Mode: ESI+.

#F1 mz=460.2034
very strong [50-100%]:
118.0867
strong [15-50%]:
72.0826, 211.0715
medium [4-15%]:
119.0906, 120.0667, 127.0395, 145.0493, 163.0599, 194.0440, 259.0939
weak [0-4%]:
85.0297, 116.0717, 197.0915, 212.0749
Fragments with one fitting formula: 120.0667 C4H10NO3+, 118.0867 C5H12NO2+. No confident formula. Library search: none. RT 0.3 min.

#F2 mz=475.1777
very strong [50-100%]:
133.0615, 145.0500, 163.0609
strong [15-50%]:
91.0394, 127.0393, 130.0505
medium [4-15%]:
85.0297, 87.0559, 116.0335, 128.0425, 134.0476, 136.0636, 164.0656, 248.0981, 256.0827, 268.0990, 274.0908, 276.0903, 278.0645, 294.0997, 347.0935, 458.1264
Fragments with one fitting formula: 130.0505 C5H8NO3+, 91.0394 C3H7O3+, 87.0559 C3H7N2O+, 85.0297 C4H5O2+. No confident formula. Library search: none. RT 0.3 min.

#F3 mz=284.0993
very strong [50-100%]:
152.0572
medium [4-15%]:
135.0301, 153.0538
[M+H]+ of C10H13N5O5; a weak lead is Guanosine, Nc1nc2c(ncn2C2OC(CO)C(O)C2O)c(=O)[nH]1 or something close to it. RT 0.4 min.
Assigned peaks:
  m/z 153.0538 C6H7N3O2+•
  m/z 152.0572 C5H6N5O+
Candidates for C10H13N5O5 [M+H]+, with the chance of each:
  Guanosine, Nc1nc2c(ncn2C2OC(CO)C(O)C2O)c(=O)[nH]1 13%
  Crotonoside, Nc1nc(O)nc2c1ncn2C1OC(CO)C(O)C1O 5%
  other 82%

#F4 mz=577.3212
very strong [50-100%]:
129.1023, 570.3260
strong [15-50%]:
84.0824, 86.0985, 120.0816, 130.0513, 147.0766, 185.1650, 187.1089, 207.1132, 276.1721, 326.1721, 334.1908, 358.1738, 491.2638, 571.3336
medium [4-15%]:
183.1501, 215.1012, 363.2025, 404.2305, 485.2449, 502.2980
Fragments with one fitting formula: 147.0766 C5H11N2O3+, 130.0513 C5H8NO3+, 120.0816 C8H10N+. No confident formula. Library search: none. RT 3.9 min.

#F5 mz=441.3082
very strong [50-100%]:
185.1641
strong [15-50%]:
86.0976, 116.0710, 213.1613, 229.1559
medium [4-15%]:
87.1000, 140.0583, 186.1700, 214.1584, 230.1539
Likely formula C22H40N4O5 ([M+H]+, ion C22H41N4O5+). RT 4.1 min.
Assigned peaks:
  m/z 229.1559 C11H21N2O3+
  m/z 213.1613 C11H21N2O2+
  m/z 116.0710 C5H10NO2+
  m/z 86.0976 C5H12N+

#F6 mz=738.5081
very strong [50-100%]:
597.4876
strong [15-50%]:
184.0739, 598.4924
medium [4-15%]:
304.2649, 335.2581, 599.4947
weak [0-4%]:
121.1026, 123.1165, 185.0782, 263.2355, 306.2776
The ion is C41H73NO8P+. RT 10.1 min.

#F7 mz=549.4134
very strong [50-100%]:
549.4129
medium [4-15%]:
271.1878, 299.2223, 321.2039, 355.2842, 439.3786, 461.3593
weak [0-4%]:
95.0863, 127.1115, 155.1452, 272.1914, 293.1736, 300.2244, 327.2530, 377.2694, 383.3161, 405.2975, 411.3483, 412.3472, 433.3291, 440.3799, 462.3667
Ion formula probably C31H58NaO6+. RT 11.2 min.
Assigned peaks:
  m/z 549.4129 precursor
  m/z 433.3291 C25H46NaO4+
  m/z 405.2975 C23H42NaO4+
  m/z 377.2694 C21H38NaO4+
  m/z 321.2039 C17H30NaO4+
  m/z 293.1736 C15H26NaO4+
  m/z 271.1878 C13H28NaO4+
  m/z 127.1115 C8H15O+
  m/z 95.0863 C7H11+

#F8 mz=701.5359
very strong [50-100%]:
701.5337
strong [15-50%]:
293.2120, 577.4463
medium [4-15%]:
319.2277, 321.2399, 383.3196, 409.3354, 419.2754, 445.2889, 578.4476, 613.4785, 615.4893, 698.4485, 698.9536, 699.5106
Ion formula probably C41H74NaO7+. This scan alone may not settle the call. RT 11.7 min.

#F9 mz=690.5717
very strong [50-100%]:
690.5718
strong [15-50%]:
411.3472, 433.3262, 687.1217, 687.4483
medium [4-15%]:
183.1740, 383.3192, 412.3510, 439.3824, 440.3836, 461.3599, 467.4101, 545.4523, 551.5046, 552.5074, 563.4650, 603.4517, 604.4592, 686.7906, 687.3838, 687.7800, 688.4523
Ion formula probably C41H78NaO6+. What was isolated is the M+1 isotope of that ion. RT 11.9 min.

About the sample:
Source given for the study: food metagenome
Acquired on: maXis
Study design: Untargeted metabolomics of food samples from an Amazonian community along an urbanization gradient, compared with foods from a New York setting. Foods were extracted in ethanol and profiled by LC-MS/MS; no intervention design.
Preparation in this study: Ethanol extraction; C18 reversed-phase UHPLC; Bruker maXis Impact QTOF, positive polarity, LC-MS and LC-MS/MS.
Run details: material: food; setting: New York food; method: C18 RP-UHPLC, maXis Impact, positive mode; extract: ethanol
Dataset: UrbanizationGradient Foods
Keywords: food, amazon
